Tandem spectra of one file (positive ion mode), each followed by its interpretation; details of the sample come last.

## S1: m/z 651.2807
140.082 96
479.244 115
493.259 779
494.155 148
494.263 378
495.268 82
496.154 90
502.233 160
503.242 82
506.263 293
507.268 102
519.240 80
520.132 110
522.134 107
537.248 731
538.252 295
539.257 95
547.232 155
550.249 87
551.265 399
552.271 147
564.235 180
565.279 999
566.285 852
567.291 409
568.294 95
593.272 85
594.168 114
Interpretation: Small ions: 140.082 C6H10N3O+. Observed at 19.3 min.

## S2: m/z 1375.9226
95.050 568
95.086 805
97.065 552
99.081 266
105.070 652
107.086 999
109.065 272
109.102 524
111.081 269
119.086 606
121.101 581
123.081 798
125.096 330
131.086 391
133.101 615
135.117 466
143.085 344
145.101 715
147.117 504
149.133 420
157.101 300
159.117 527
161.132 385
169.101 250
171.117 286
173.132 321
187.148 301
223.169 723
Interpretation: [M+H]+ of C77H130O20; a weak lead is Swinholide B, COC1CC(O)CC(O)C(C)C(C(C)C(O)C(C)CCC2CC(OC)CC(C)O2)OC(=O)C=CC(C)=CCC(O)CC2CC=CC(CC(OC)C(C)C(O)CC(O)C(C)C(C(C)C(O)C(C)CCC3CC(OC)CC(C)O3)OC(=O)C=CC(C)=CCC(O)CC3CC=CC(C1)O3)O2 or something close to it. Observed at 19.3 min.

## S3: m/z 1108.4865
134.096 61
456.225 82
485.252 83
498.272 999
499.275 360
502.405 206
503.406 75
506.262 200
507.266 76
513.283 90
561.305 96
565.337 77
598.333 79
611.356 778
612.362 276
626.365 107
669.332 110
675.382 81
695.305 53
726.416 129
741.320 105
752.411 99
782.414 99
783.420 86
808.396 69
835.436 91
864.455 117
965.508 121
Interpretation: [M+Na]+ of C55H72ClN9O12; a weak lead is CC=CC1CC2C(=O)OC(C)C(NC(=O)C(CC(C)C)NC(=O)c3ccc(Cl)n3O)C(=O)NC(C(C)c3ccccc3)C(=O)NC(CC3CC3[N+](=O)[O-])C(=O)NC(C(C)c3ccccc3)C(=O)NC(C(C)CC)C(=O)N2C1 or something close to it. A better scan would help confirm this. Observed at 19.3 min.

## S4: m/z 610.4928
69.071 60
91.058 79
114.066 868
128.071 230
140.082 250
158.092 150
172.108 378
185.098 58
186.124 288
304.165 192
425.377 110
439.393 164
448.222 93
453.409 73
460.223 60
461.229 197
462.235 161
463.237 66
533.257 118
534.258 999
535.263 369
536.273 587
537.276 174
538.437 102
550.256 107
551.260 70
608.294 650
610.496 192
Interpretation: Small ions: 158.092 C6H12N3O2+, 140.082 C6H10N3O+, 114.066 C4H8N3O+, 69.071 C5H9+. Observed at 19.3 min.

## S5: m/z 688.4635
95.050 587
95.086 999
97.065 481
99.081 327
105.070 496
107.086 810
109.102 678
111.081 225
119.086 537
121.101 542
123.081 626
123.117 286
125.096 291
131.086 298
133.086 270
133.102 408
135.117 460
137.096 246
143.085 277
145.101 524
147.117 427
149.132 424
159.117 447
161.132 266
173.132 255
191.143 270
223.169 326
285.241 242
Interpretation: Ranked ion formulas (unconfirmed): C36H66NO11+ (91% of fragment height). If right, neutral C36H62O11, [M+NH4]+. Small ions: 145.101 C11H13+, 123.081 C8H11O+, 121.101 C9H13+, 119.086 C9H11+, 109.102 C8H13+, 107.086 C8H11+, 95.086 C7H11+, 95.050 C6H7O+. Observed at 19.3 min.

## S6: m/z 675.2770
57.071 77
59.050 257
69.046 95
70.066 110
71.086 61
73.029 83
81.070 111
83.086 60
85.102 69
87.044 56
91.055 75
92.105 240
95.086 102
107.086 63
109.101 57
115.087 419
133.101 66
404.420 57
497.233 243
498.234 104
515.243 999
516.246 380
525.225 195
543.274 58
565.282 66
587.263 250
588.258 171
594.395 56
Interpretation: Small ions: 115.087 C5H11N2O+, 95.086 C7H11+, 81.070 C6H9+, 73.029 C3H5O2+, 70.066 C4H8N+, 69.046 C3H5N2+, 59.050 C3H7O+, 57.071 C4H9+. Observed at 19.3 min.

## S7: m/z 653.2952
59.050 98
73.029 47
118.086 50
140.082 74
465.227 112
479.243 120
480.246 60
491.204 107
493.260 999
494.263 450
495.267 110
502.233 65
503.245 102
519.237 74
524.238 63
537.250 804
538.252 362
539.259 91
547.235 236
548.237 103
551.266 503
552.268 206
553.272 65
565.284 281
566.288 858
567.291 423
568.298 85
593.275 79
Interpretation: Small ions: 140.082 C6H10N3O+, 59.050 C3H7O+. Observed at 19.4 min.

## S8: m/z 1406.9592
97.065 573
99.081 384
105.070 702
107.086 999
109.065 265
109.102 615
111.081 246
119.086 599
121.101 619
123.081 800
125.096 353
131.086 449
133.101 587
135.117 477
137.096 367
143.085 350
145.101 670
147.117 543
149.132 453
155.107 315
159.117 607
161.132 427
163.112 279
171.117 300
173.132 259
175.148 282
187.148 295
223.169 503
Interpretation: Likely formula C78H132O20 ([M+NH4]+, ion C78H136NO20+). Observed at 19.4 min.
Structure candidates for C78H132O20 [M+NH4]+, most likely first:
Swinholide A, COC1CC(C)OC(CCC(C)C(O)C(C)C2OC(=O)C=CC(C)=CCC(O)CC3C=CCC(CC(OC)C(C)C(O)CC(O)C(C)C(C(C)C(O)C(C)CCC4CC(OC)CC(C)O4)OC(=O)C=CC(C)=CCC(O)CC4C=CCC(CC(OC)C(C)C(O)CC(O)C2C)O4)O3)C1, p=0.07
COC1CC(C)OC(CCC(C)C(O)C(C)C(O)C(C)C2CC(O)C(C)C(OC)CC3CC=CC(CC(O)CC=C(C)C=CC(=O)OC(C(C)CCC4CC(OC)CC(C)O4)C(C)C(O)C(C)C(O)CC(O)C(C)C(OC)CC4CC=CC(CC(O)CC=C(C)C=CC(=O)O2)O4)O3)C1, p=0.04
not listed, p=0.89

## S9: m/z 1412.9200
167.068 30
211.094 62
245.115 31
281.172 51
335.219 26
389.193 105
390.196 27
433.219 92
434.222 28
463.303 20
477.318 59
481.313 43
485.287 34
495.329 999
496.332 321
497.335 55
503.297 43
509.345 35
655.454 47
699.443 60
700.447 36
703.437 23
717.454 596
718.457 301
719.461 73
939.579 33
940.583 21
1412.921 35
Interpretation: Tentative composition C78H132NaO20+. What was isolated is the M+1 isotope of that ion. Observed at 19.4 min.

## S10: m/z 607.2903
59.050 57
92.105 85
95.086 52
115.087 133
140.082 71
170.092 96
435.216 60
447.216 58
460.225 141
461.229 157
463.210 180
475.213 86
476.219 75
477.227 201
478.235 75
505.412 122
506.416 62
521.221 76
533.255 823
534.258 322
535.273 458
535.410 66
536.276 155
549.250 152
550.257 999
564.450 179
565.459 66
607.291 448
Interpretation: Tentative composition C36H39N4O5+. This ion alone may not settle the call. Observed at 19.4 min.

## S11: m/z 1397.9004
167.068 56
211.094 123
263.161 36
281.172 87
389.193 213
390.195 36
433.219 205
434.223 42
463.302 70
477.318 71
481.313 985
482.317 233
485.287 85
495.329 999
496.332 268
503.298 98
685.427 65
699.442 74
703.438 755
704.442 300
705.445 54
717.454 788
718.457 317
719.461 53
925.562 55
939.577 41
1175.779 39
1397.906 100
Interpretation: [M+Na]+ of C77H130O20; a weak lead is swinholide B, COC1CC(C)OC(CCC(C)C(O)C(C)C2OC(=O)C=CC(C)=CCC(O)CC3C=CCC(CC(OC)C(C)C(O)CC(O)C(C)C(C(C)C(O)C(C)CCC4CC(OC)CC(C)O4)OC(=O)C=CC(C)=CCC(O)CC4C=CCC(CC(OC)CC(O)CC(O)C2C)O4)O3)C1 or something close to it. Observed at 19.4 min.

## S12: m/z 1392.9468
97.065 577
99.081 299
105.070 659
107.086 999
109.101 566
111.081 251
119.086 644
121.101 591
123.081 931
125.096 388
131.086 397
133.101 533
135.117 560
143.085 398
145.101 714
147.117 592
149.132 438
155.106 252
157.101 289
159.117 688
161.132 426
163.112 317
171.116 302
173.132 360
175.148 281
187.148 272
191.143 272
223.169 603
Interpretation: Likely formula C77H130O20 ([M+NH4]+, ion C77H134NO20+). Observed at 19.5 min.

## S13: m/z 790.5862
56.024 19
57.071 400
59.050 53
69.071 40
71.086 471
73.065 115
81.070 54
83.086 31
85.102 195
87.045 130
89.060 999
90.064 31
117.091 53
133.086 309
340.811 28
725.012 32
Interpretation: Likely formula C39H80O14 ([M+NH4]+, ion C39H84NO14+). Likely class: Organooxygen compounds. Observed at 19.5 min.
Structure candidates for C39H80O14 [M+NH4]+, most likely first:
CCCCCCCCCCCCCOCCOCCOCCOCCOCCOCCOCCOCCOCCOCCOCCOCCOCCO, p=0.26
CC(C)CCCCCCCCCCOCCOCCOCCOCCOCCOCCOCCOCCOCCOCCOCCOCCOCCO, p=0.05
not listed, p=0.69

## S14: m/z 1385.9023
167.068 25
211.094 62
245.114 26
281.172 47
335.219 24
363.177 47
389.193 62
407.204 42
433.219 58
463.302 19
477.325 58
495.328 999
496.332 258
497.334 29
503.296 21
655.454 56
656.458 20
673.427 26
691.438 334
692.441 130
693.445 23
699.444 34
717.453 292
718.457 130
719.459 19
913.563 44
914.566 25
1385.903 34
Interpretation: Tentative composition C76H130NaO20+. Observed at 19.5 min.

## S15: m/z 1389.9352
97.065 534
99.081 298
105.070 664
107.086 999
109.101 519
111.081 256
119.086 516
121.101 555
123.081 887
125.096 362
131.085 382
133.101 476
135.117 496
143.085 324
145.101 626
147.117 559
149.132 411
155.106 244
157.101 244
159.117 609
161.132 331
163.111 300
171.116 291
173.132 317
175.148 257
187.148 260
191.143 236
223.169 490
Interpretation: [M+H]+ of C78H132O20; a weak lead is COC1CC(C)OC(CCC(C)C(O)C(C)C2OC(=O)C=CC(C)=CCC(O)CC3C=CCC(CC(OC)C(C)C(O)CC(O)C(C)C(C(C)C(O)C(C)CCC4CC(OC)CC(C)O4)OC(=O)C=CC(C)=CCC(O)CC4C=CC(CO4)CC(OC)C(C)C(O)CC(O)C2C)O3)C1 or something close to it. Observed at 19.5 min.

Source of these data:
Organism: Theonella swinhoei
Instrument: Q Exactive
Preparation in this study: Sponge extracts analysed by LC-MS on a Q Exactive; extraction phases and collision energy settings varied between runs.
Sample: material: sponge tissue
Title: Theonella swinhoei (white chemotype)
